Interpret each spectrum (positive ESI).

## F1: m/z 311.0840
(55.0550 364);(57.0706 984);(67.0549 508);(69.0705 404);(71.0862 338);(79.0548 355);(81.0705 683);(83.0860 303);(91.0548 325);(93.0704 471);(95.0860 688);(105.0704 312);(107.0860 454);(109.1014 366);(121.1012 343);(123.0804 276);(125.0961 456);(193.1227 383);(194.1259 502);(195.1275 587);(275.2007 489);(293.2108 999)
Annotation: Small ions: 109.1014 C8H13+, 107.0860 C8H11+, 105.0704 C8H9+, 95.0860 C7H11+, 93.0704 C7H9+, 91.0548 C7H7+, 83.0860 C6H11+, 81.0705 C6H9+, 79.0548 C6H7+, 71.0862 C5H11+, 69.0705 C5H9+, 67.0549 C5H7+, 57.0706 C4H9+, 55.0550 C4H7+. Possible markers: 91.0548 (benzyl or tropylium). Observed at 6.3 min.

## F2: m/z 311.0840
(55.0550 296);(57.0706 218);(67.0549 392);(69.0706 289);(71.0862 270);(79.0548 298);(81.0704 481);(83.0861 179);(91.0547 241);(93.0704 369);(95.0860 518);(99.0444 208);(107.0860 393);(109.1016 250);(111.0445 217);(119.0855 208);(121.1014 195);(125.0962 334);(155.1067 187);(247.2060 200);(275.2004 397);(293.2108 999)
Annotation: Small ions: 119.0855 C9H11+, 109.1016 C8H13+, 107.0860 C8H11+, 95.0860 C7H11+, 93.0704 C7H9+, 91.0547 C7H7+, 83.0861 C6H11+, 81.0704 C6H9+, 79.0548 C6H7+, 71.0862 C5H11+, 69.0706 C5H9+, 67.0549 C5H7+, 57.0706 C4H9+, 55.0550 C4H7+. Possible markers: 91.0547 (benzyl or tropylium). Observed at 6.3 min.

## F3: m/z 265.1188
(55.0550 517) C4H7+;(67.0550 592) C5H7+ loss of C8H10N2O4;(71.0498 500) C4H7O+ loss of C9H10N2O3;(81.0704 999) C6H9+ loss of C7H8N2O4;(85.0654 658) C5H9O+ loss of C8H8N2O3;(93.0703 954) C7H9+ loss of C6H8N2O4;(95.0496 531) C6H7O+ loss of C7H10N2O3;(95.0859 965) C7H11+ loss of C6H6N2O4;(99.0444 796) C5H7O2+ loss of C8H10N2O2;(105.0702 725) C8H9+ loss of C5H8N2O4;(107.0859 838) C8H11+ loss of C5H6N2O4;(109.0651 657) C7H9O+ loss of C6H8N2O3;(109.1013 485) C8H13+ loss of C5H4N2O4;(119.0858 666) C9H11+ loss of C4H6N2O4;(121.1012 595) C9H13+ loss of C4H4N2O4;(123.0807 530) C8H11O+ loss of C5H6N2O3;(135.0808 515) C9H11O+ loss of C4H6N2O3;(159.1168 881) C12H15+ loss of CH2N2O4;(165.0908 502) C10H13O2+ loss of C3H4N2O2;(205.1226 570);(229.1942 638);(247.1318 783)
Annotation: The ion is C13H17N2O4+. This scan alone may not settle the call. Estimated probability 0.94. Observed at 6.3 min.

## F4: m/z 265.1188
(55.0550 459) C4H7+;(67.0550 596) C5H7+ loss of C8H10N2O4;(81.0704 999) C6H9+ loss of C7H8N2O4;(83.0496 535) C5H7O+ loss of C8H10N2O3;(85.0654 686) C5H9O+ loss of C8H8N2O3;(91.0547 559) C7H7+ loss of C6H10N2O4;(93.0702 864) C7H9+ loss of C6H8N2O4;(95.0498 533) C6H7O+ loss of C7H10N2O3;(95.0860 867) C7H11+ loss of C6H6N2O4;(99.0445 798) C5H7O2+ loss of C8H10N2O2;(107.0858 747) C8H11+ loss of C5H6N2O4;(109.0652 633) C7H9O+ loss of C6H8N2O3;(119.0857 911) C9H11+ loss of C4H6N2O4;(121.1015 553) C9H13+ loss of C4H4N2O4;(131.0855 568) C10H11+ loss of C3H6N2O4;(133.1009 493) C10H13+ loss of C3H4N2O4;(135.0807 573) C9H11O+ loss of C4H6N2O3;(149.0963 456) C10H13O+ loss of C3H4N2O3;(159.1167 791) C12H15+ loss of CH2N2O4;(165.0911 649) C10H13O2+ loss of C3H4N2O2;(229.1948 642);(247.1333 688)
Annotation: The ion is C13H17N2O4+. This scan alone may not settle the call. Estimated probability 0.94. Observed at 6.3 min.

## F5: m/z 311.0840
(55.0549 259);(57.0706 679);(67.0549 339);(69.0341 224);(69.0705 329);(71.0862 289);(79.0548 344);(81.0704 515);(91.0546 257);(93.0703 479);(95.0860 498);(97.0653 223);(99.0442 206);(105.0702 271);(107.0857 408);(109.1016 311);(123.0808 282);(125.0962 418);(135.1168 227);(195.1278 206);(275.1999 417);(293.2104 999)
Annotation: Small ions: 109.1016 C8H13+, 107.0857 C8H11+, 105.0702 C8H9+, 95.0860 C7H11+, 93.0703 C7H9+, 91.0546 C7H7+, 81.0704 C6H9+, 79.0548 C6H7+, 71.0862 C5H11+, 69.0705 C5H9+, 69.0341 C4H5O+, 67.0549 C5H7+, 57.0706 C4H9+, 55.0549 C4H7+. Possible markers: 91.0546 (benzyl or tropylium). Observed at 6.3 min.

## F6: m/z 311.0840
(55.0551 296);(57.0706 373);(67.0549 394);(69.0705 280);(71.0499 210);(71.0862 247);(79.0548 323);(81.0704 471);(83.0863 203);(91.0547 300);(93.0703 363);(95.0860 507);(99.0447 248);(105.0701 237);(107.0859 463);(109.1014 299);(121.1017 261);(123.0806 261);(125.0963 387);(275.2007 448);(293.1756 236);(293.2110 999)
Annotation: Small ions: 109.1014 C8H13+, 107.0859 C8H11+, 105.0701 C8H9+, 99.0447 C5H7O2+, 95.0860 C7H11+, 93.0703 C7H9+, 91.0547 C7H7+, 83.0863 C6H11+, 81.0704 C6H9+, 79.0548 C6H7+, 71.0862 C5H11+, 71.0499 C4H7O+, 69.0705 C5H9+, 67.0549 C5H7+, 57.0706 C4H9+, 55.0551 C4H7+. Possible markers: 91.0547 (benzyl or tropylium). Observed at 6.3 min.

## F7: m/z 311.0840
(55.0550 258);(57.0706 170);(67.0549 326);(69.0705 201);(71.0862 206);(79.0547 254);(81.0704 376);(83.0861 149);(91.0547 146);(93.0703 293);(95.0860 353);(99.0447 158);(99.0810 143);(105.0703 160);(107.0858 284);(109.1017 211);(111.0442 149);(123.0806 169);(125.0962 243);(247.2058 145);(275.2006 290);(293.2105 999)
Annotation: Small ions: 109.1017 C8H13+, 107.0858 C8H11+, 105.0703 C8H9+, 99.0447 C5H7O2+, 95.0860 C7H11+, 93.0703 C7H9+, 91.0547 C7H7+, 83.0861 C6H11+, 81.0704 C6H9+, 79.0547 C6H7+, 71.0862 C5H11+, 69.0705 C5H9+, 67.0549 C5H7+, 57.0706 C4H9+, 55.0550 C4H7+. Observed at 6.3 min.

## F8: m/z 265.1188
(55.0550 494) C4H7+;(67.0550 509) C5H7+ loss of C8H10N2O4;(81.0704 660) C6H9+ loss of C7H8N2O4;(83.0496 519) C5H7O+ loss of C8H10N2O3;(85.0653 584) C5H9O+ loss of C8H8N2O3;(91.0548 398) C7H7+ loss of C6H10N2O4;(93.0703 999) C7H9+ loss of C6H8N2O4;(95.0496 580) C6H7O+ loss of C7H10N2O3;(95.0860 905) C7H11+ loss of C6H6N2O4;(99.0444 711) C5H7O2+ loss of C8H10N2O2;(105.0701 420) C8H9+ loss of C5H8N2O4;(107.0858 693) C8H11+ loss of C5H6N2O4;(109.0651 493) C7H9O+ loss of C6H8N2O3;(119.0857 546) C9H11+ loss of C4H6N2O4;(121.1013 577) C9H13+ loss of C4H4N2O4;(123.0805 395) C8H11O+ loss of C5H6N2O3;(135.0807 430) C9H11O+ loss of C4H6N2O3;(147.0803 439) C10H11O+ loss of C3H6N2O3;(159.1169 404) C12H15+ loss of CH2N2O4;(165.0908 564) C10H13O2+ loss of C3H4N2O2;(205.1225 377);(247.1324 573)
Annotation: The ion is C13H17N2O4+. This scan alone may not settle the call. Estimated probability 0.93. Observed at 6.3 min.

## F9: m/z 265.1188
(67.0550 648) C5H7+ loss of C8H10N2O4;(81.0704 941) C6H9+ loss of C7H8N2O4;(83.0498 534) C5H7O+ loss of C8H10N2O3;(85.0654 563) C5H9O+ loss of C8H8N2O3;(91.0547 475) C7H7+ loss of C6H10N2O4;(93.0703 975) C7H9+ loss of C6H8N2O4;(95.0498 509) C6H7O+ loss of C7H10N2O3;(95.0861 851) C7H11+ loss of C6H6N2O4;(99.0444 999) C5H7O2+ loss of C8H10N2O2;(105.0703 711) C8H9+ loss of C5H8N2O4;(107.0859 699) C8H11+ loss of C5H6N2O4;(109.0651 521) C7H9O+ loss of C6H8N2O3;(119.0858 863) C9H11+ loss of C4H6N2O4;(121.1015 684) C9H13+ loss of C4H4N2O4;(123.0804 661) C8H11O+ loss of C5H6N2O3;(135.0807 496) C9H11O+ loss of C4H6N2O3;(147.0806 660) C10H11O+ loss of C3H6N2O3;(159.1169 568) C12H15+ loss of CH2N2O4;(165.0908 531) C10H13O2+ loss of C3H4N2O2;(205.1224 622);(247.1329 940);(247.1704 498)
Annotation: The ion is C13H17N2O4+. This scan alone may not settle the call. Estimated probability 0.94. Observed at 6.3 min.

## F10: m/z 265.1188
(55.0551 470) C4H7+;(67.0550 622) C5H7+ loss of C8H10N2O4;(79.0549 513) C6H7+ loss of C7H10N2O4;(81.0704 999) C6H9+ loss of C7H8N2O4;(85.0653 545) C5H9O+ loss of C8H8N2O3;(91.0545 421) C7H7+ loss of C6H10N2O4;(93.0703 949) C7H9+ loss of C6H8N2O4;(95.0494 421) C6H7O+ loss of C7H10N2O3;(95.0860 883) C7H11+ loss of C6H6N2O4;(99.0446 641) C5H7O2+ loss of C8H10N2O2;(105.0701 495) C8H9+ loss of C5H8N2O4;(107.0859 803) C8H11+ loss of C5H6N2O4;(109.1015 425) C8H13+ loss of C5H4N2O4;(119.0856 797) C9H11+ loss of C4H6N2O4;(121.1014 556) C9H13+ loss of C4H4N2O4;(123.0806 484) C8H11O+ loss of C5H6N2O3;(145.1015 442) C11H13+ loss of C2H4N2O4;(159.1168 736) C12H15+ loss of CH2N2O4;(165.0912 510) C10H13O2+ loss of C3H4N2O2;(205.1227 446);(229.1946 657);(247.1326 508)
Annotation: The ion is C13H17N2O4+. This scan alone may not settle the call. Estimated probability 0.93. Observed at 6.3 min.

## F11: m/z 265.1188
(67.0549 458) C5H7+ loss of C8H10N2O4;(79.0549 362) C6H7+ loss of C7H10N2O4;(81.0705 700) C6H9+ loss of C7H8N2O4;(85.0653 519) C5H9O+ loss of C8H8N2O3;(91.0545 339) C7H7+ loss of C6H10N2O4;(93.0703 999) C7H9+ loss of C6H8N2O4;(95.0497 592) C6H7O+ loss of C7H10N2O3;(95.0860 769) C7H11+ loss of C6H6N2O4;(99.0445 727) C5H7O2+ loss of C8H10N2O2;(105.0703 475) C8H9+ loss of C5H8N2O4;(107.0858 605) C8H11+ loss of C5H6N2O4;(109.0652 434) C7H9O+ loss of C6H8N2O3;(109.1014 373) C8H13+ loss of C5H4N2O4;(119.0857 513) C9H11+ loss of C4H6N2O4;(121.1011 459) C9H13+ loss of C4H4N2O4;(135.0810 392) C9H11O+ loss of C4H6N2O3;(137.0963 375) C9H13O+ loss of C4H4N2O3;(147.0804 370) C10H11O+ loss of C3H6N2O3;(159.1168 415) C12H15+ loss of CH2N2O4;(205.1216 424);(247.1323 751);(247.1686 389)
Annotation: The ion is C13H17N2O4+. This scan alone may not settle the call. Estimated probability 0.94. Observed at 6.3 min.

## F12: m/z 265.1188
(55.0550 524) C4H7+;(67.0549 668) C5H7+ loss of C8H10N2O4;(79.0549 536) C6H7+ loss of C7H10N2O4;(81.0704 973) C6H9+ loss of C7H8N2O4;(83.0496 474) C5H7O+ loss of C8H10N2O3;(85.0651 565) C5H9O+ loss of C8H8N2O3;(93.0703 999) C7H9+ loss of C6H8N2O4;(95.0497 621) C6H7O+ loss of C7H10N2O3;(95.0859 788) C7H11+ loss of C6H6N2O4;(99.0445 971) C5H7O2+ loss of C8H10N2O2;(105.0701 594) C8H9+ loss of C5H8N2O4;(107.0860 845) C8H11+ loss of C5H6N2O4;(109.0650 697) C7H9O+ loss of C6H8N2O3;(119.0857 640) C9H11+ loss of C4H6N2O4;(121.1012 591) C9H13+ loss of C4H4N2O4;(123.0807 482) C8H11O+ loss of C5H6N2O3;(135.0807 451) C9H11O+ loss of C4H6N2O3;(147.0804 513) C10H11O+ loss of C3H6N2O3;(159.1169 470) C12H15+ loss of CH2N2O4;(205.1227 535);(247.1321 727);(247.1695 457)
Annotation: The ion is C13H17N2O4+. This scan alone may not settle the call. Estimated probability 0.94. Observed at 6.3 min.

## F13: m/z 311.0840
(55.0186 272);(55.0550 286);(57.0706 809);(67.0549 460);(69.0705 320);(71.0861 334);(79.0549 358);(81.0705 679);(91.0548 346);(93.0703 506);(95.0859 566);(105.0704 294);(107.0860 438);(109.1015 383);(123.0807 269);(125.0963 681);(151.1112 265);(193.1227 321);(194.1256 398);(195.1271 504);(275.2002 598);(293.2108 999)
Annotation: Small ions: 109.1015 C8H13+, 107.0860 C8H11+, 105.0704 C8H9+, 95.0859 C7H11+, 93.0703 C7H9+, 91.0548 C7H7+, 81.0705 C6H9+, 79.0549 C6H7+, 71.0861 C5H11+, 69.0705 C5H9+, 67.0549 C5H7+, 57.0706 C4H9+, 55.0550 C4H7+, 55.0186 C3H3O+. Possible markers: 91.0548 (benzyl or tropylium). Observed at 6.3 min.

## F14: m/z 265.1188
(55.0550 529) C4H7+;(67.0549 508) C5H7+ loss of C8H10N2O4;(71.0498 521) C4H7O+ loss of C9H10N2O3;(81.0704 811) C6H9+ loss of C7H8N2O4;(83.0497 536) C5H7O+ loss of C8H10N2O3;(85.0652 603) C5H9O+ loss of C8H8N2O3;(93.0703 999) C7H9+ loss of C6H8N2O4;(95.0497 544) C6H7O+ loss of C7H10N2O3;(95.0859 756) C7H11+ loss of C6H6N2O4;(99.0446 966) C5H7O2+ loss of C8H10N2O2;(105.0702 504) C8H9+ loss of C5H8N2O4;(107.0859 715) C8H11+ loss of C5H6N2O4;(109.0650 601) C7H9O+ loss of C6H8N2O3;(119.0858 730) C9H11+ loss of C4H6N2O4;(121.1014 550) C9H13+ loss of C4H4N2O4;(123.0806 440) C8H11O+ loss of C5H6N2O3;(135.0811 525) C9H11O+ loss of C4H6N2O3;(147.0804 528) C10H11O+ loss of C3H6N2O3;(159.1167 749) C12H15+ loss of CH2N2O4;(205.1224 470);(229.1944 580);(247.1323 712)
Annotation: The ion is C13H17N2O4+. This scan alone may not settle the call. Estimated probability 0.94. Observed at 6.3 min.

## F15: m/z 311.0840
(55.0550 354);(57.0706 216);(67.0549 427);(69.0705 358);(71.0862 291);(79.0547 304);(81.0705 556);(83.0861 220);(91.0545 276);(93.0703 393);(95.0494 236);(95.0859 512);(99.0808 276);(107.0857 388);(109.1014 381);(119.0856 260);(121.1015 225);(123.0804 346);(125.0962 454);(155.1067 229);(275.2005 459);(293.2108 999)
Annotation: Small ions: 119.0856 C9H11+, 109.1014 C8H13+, 107.0857 C8H11+, 95.0859 C7H11+, 93.0703 C7H9+, 91.0545 C7H7+, 83.0861 C6H11+, 81.0705 C6H9+, 79.0547 C6H7+, 71.0862 C5H11+, 69.0705 C5H9+, 67.0549 C5H7+, 57.0706 C4H9+, 55.0550 C4H7+. Possible markers: 91.0545 (benzyl or tropylium). Observed at 6.3 min.

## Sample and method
Source given for the study: chemicals
Instrument: Q Exactive Plus
Dose: 0.1 uM
Material: cyclobenzaprine
Setting: Metal surface
Time: 45 min
Project: Swabbing Project Massive Documents data
